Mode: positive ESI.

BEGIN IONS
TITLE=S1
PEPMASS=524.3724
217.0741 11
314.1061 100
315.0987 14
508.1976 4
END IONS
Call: Ion formula probably C26H55NO7P+. Much of the strong signal is not assigned to this ion. Elutes at 3.4 min.

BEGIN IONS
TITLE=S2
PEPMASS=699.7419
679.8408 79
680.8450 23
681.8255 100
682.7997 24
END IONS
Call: Likely inorganic or metal-containing ion. Estimated probability 0.65. Elutes at 5.1 min.

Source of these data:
Organism or sample type: Fungi
Mass spectrometer: amaZon X
Preparation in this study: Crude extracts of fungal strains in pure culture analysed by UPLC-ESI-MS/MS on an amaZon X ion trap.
Method: UPLC-ESI-MS/MS, amaZon X
Setting: root endosphere isolate
Material: crude extract of pure fungal culture
Study: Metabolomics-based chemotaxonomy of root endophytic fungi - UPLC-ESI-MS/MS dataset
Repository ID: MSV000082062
